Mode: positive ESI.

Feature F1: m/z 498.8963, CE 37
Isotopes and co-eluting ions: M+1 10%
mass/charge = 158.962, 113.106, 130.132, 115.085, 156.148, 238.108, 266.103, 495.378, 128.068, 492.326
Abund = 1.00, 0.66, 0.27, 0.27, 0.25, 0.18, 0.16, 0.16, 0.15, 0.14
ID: Small ions: 156.148 C8H18N3+, 130.132 C6H16N3+, 115.085 C5H11N2O+, 113.106 C6H13N2+. No formula scored well. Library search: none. Elutes at 6.3 min.

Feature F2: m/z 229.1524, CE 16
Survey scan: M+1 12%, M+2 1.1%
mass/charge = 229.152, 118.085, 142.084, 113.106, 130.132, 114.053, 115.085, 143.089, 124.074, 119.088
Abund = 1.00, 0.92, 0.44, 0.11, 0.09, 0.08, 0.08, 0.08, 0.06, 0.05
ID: C11H21N2O3+; most likely C11H20N2O3 as [M+H]+. No structure assigned. A better scan would help confirm this. Elutes at 5.9 min.
Peaks:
229.152 C11H21N2O3+ precursor
142.084 C7H12NO2+ loss of C4H9NO
124.074 C7H10NO+ loss of C4H11NO2
118.085 C5H12NO2+ loss of C6H9NO
115.085 C5H11N2O+ loss of C6H10O2
113.106 C6H13N2+ loss of C5H8O3

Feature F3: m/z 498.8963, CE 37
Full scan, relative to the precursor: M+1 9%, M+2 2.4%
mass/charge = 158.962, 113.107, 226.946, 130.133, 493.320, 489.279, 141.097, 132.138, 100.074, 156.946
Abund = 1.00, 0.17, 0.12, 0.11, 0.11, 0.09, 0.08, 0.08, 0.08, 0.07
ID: Small ions: 132.138 C7H18NO+, 130.133 C6H16N3+, 113.107 C6H13N2+. No formula scored well. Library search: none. Elutes at 6.1 min.

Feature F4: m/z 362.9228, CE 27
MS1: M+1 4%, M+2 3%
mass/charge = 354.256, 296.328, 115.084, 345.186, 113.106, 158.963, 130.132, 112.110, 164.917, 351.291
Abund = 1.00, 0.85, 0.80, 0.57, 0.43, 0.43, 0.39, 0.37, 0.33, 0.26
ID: Small ions: 130.132 C6H16N3+, 113.106 C6H13N2+, 112.110 C7H14N+. No formula scored well. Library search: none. Elutes at 6.3 min.

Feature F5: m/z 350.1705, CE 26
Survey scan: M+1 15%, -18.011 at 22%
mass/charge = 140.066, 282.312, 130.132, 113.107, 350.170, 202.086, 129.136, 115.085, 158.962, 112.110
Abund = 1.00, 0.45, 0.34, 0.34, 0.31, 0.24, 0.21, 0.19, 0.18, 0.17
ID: Small ions: 115.085 C5H11N2O+, 113.107 C6H13N2+. No formula scored well. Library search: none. Elutes at 5.9 min.

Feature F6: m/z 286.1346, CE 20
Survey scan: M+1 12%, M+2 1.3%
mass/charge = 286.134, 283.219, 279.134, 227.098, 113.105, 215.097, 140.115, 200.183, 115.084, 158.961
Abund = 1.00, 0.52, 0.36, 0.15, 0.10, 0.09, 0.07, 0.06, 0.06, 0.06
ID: No formula scored well. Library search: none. Elutes at 6.3 min.

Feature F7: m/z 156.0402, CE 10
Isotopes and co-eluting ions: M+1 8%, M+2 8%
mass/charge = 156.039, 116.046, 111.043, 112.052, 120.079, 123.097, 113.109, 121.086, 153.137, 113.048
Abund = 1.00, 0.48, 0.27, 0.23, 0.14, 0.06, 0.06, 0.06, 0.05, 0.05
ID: No formula scored well. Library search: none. Elutes at 6.0 min.

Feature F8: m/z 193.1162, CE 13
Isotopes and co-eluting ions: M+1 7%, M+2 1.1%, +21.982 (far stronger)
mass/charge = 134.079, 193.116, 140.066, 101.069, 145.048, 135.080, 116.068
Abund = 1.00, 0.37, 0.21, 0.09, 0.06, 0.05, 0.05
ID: Ion formula probably C7H17N2O4+. The call may need more than this one scan. Elutes at 6.3 min.
Peaks:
193.116 C7H17N2O4+ precursor
134.079 C5H12NO3+ loss of C2H5NO
101.069 C4H9N2O+ loss of C3H8O3
Structure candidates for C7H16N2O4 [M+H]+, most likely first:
NC(=O)CCNC(CO)(CO)CO 0.31
not listed 0.69

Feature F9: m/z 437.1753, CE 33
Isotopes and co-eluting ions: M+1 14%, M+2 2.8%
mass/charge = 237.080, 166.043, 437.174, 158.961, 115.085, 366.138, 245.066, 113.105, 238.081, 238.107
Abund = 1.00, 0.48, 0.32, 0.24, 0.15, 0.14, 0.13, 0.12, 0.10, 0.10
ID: Small ions: 115.085 C5H11N2O+, 113.105 C6H13N2+. No formula scored well. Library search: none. Elutes at 6.4 min.

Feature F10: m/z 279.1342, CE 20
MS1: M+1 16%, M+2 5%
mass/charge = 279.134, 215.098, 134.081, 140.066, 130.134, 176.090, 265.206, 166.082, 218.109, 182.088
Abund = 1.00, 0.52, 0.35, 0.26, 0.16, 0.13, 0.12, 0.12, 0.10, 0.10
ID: Small ions: 134.081 C5H12NO3+, 130.134 C6H16N3+. No formula scored well. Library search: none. Elutes at 5.9 min.

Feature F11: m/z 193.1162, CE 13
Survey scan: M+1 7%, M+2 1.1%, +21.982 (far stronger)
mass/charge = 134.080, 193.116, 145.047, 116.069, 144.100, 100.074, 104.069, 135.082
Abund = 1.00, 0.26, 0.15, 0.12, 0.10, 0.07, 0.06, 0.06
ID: Ion formula probably C7H17N2O4+. This ion alone may not settle the call. Elutes at 6.7 min.
Peaks:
193.116 C7H17N2O4+ precursor
134.080 C5H12NO3+ loss of C2H5NO
116.069 C5H10NO2+ loss of C2H7NO2
104.069 C4H10NO2+ loss of C3H7NO2
100.074 C5H10NO+ loss of C2H7NO3

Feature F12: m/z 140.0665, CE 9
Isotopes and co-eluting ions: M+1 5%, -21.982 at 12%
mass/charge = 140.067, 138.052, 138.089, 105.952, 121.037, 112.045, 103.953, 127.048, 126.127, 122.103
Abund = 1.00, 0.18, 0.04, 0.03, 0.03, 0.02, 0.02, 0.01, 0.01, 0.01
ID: Ion formula probably C5H11NNaO2+. This ion alone may not settle the call. Elutes at 6.3 min.

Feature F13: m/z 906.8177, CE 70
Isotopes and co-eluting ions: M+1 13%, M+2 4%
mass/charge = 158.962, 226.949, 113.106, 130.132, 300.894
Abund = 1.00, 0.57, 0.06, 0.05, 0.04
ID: Reads as salt cluster ion (C13H9O22F6Na12+). Elutes at 6.3 min.

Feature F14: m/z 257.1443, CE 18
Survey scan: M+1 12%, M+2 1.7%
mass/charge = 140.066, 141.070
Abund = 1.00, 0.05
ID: Ion formula probably C10H22N2NaO4+. A better scan would help confirm this. Elutes at 6.0 min.
Peaks:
140.066 C5H11NNaO2+ loss of C5H11NO2

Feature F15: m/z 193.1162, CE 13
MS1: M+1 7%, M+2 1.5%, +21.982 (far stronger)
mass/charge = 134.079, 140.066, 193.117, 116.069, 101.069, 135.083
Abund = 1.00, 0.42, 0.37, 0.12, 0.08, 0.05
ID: Ion formula probably C7H17N2O4+. The call may need more than this one scan. Elutes at 6.2 min.
Peaks:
193.117 C7H17N2O4+ precursor
134.079 C5H12NO3+ loss of C2H5NO
116.069 C5H10NO2+ loss of C2H7NO2
101.069 C4H9N2O+ loss of C3H8O3
Structure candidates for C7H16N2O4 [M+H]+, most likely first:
NC(=O)CCNC(CO)(CO)CO 0.31
not listed 0.69

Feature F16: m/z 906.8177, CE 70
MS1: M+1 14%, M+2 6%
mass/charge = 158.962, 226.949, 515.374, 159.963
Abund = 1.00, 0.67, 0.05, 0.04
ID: Reads as salt cluster ion (C13H9O22F6Na12+). Elutes at 6.1 min.

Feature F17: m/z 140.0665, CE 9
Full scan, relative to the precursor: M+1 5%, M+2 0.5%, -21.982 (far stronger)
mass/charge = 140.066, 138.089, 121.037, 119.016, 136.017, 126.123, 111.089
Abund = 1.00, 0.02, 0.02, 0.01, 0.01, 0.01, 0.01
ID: Ion formula probably C5H11NNaO2+. This ion alone may not settle the call. Elutes at 5.8 min.

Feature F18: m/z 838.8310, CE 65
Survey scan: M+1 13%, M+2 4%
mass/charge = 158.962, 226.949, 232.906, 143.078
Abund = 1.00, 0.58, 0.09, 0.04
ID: Reads as salt cluster ion (C12O12F18Na7+). A better scan would help confirm this. Elutes at 6.2 min.

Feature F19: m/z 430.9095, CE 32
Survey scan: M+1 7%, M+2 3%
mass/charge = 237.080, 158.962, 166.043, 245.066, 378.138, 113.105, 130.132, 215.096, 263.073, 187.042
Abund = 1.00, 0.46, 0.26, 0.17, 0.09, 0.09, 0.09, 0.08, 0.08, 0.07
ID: Small ions: 130.132 C6H16N3+. No formula scored well. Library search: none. Elutes at 6.2 min.

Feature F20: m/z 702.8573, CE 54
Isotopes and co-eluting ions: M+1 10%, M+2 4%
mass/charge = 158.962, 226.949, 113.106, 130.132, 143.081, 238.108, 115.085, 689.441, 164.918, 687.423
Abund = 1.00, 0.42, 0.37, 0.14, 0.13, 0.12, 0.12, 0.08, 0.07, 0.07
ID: Small ions: 130.132 C6H16N3+, 115.085 C5H11N2O+, 113.106 C6H13N2+. No formula scored well. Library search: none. Elutes at 6.4 min.

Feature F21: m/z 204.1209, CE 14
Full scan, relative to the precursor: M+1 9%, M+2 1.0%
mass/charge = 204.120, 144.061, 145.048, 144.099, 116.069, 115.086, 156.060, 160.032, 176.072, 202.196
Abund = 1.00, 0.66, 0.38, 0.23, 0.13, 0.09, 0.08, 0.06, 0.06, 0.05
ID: Ion formula probably C9H18NO4+. Elutes at 6.7 min.

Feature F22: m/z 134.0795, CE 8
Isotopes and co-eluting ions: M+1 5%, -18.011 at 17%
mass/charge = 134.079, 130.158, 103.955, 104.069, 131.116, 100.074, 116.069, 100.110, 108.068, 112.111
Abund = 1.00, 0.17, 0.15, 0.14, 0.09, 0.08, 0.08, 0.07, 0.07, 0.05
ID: Ion formula probably C5H12NO3+. This ion alone may not settle the call. Elutes at 6.6 min.

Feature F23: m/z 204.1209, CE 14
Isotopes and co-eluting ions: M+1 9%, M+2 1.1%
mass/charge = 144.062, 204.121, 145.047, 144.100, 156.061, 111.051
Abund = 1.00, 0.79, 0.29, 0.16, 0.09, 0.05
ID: Ion formula probably C9H18NO4+. Elutes at 6.5 min.

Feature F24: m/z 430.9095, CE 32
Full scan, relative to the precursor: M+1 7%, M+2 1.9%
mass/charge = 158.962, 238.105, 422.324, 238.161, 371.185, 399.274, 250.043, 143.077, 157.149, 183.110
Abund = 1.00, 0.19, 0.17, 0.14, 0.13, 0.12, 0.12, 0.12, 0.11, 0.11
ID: No formula scored well. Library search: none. Elutes at 6.0 min.

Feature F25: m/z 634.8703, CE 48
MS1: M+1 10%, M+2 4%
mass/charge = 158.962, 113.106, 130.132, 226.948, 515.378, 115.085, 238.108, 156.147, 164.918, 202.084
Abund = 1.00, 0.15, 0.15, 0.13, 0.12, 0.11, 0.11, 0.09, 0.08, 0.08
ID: Small ions: 130.132 C6H16N3+, 113.106 C6H13N2+. No formula scored well. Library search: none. Elutes at 6.3 min.

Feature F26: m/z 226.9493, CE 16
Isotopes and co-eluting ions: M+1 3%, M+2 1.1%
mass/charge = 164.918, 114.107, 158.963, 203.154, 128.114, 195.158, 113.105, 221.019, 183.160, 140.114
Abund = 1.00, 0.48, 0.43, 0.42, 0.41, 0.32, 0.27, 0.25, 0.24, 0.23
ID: No formula scored well. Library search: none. Elutes at 6.5 min.

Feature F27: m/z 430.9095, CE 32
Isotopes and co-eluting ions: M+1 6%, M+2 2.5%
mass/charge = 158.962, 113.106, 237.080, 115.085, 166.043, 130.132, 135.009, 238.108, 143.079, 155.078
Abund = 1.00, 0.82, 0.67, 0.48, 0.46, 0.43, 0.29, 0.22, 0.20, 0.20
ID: Small ions: 130.132 C6H16N3+, 115.085 C5H11N2O+, 113.106 C6H13N2+. No formula scored well. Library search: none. Elutes at 6.3 min.

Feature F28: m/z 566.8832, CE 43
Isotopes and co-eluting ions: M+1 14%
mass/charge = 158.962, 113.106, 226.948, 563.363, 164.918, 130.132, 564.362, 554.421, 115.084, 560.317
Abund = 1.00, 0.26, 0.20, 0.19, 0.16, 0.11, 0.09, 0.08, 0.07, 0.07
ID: Small ions: 130.132 C6H16N3+, 113.106 C6H13N2+. No formula scored well. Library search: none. Elutes at 6.3 min.

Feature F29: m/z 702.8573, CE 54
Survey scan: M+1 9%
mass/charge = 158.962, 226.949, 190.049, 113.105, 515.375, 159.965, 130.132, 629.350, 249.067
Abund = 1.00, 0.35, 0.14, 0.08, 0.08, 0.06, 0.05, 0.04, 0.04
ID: Small ions: 130.132 C6H16N3+, 113.105 C6H13N2+. No formula scored well. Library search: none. Elutes at 6.2 min.

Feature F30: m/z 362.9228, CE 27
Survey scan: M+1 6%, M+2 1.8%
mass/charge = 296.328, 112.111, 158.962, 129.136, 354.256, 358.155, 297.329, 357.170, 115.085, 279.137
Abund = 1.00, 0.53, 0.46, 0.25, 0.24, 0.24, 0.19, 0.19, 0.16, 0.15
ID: Small ions: 115.085 C5H11N2O+, 112.111 C7H14N+. No formula scored well. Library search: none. Elutes at 6.2 min.

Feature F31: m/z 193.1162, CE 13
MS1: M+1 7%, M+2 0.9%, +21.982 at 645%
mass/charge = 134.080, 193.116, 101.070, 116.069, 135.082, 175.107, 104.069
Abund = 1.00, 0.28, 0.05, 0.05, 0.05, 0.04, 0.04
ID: Ion formula probably C7H17N2O4+. This ion alone may not settle the call. Elutes at 6.5 min.
Peaks:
193.116 C7H17N2O4+ precursor
175.107 C7H15N2O3+ loss of H2O
134.080 C5H12NO3+ loss of C2H5NO
116.069 C5H10NO2+ loss of C2H7NO2
104.069 C4H10NO2+ loss of C3H7NO2
101.070 C4H9N2O+ loss of C3H8O3

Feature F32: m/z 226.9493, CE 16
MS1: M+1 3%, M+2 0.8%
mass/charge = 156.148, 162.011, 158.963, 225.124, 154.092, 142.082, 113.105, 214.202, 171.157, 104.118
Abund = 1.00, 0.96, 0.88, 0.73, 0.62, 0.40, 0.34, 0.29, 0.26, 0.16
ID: No formula scored well. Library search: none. Elutes at 6.3 min.

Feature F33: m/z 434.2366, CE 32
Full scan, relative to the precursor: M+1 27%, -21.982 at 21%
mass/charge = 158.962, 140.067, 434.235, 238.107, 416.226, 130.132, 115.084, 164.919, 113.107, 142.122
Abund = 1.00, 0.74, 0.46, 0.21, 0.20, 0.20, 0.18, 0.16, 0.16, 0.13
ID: Losses from the precursor: H2O to 416.226. Small ions: 142.122 C8H16NO+, 130.132 C6H16N3+, 113.107 C6H13N2+. No formula scored well. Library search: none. Elutes at 5.9 min.

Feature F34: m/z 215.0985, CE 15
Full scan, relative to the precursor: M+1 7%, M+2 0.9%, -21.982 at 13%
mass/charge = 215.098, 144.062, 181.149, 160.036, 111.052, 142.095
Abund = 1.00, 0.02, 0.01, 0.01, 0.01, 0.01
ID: Ion formula probably C7H16N2NaO4+. Elutes at 6.6 min.
Peaks:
215.098 C7H16N2NaO4+ precursor
144.062 C4H11NNaO3+ loss of C3H5NO
111.052 C3H8N2NaO+ loss of C4H8O3

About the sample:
Species: Homo sapiens
Acquired on: Agilent 6550 QTOF
Material: follicular fluid
Method: HILIC positive mode
Sample: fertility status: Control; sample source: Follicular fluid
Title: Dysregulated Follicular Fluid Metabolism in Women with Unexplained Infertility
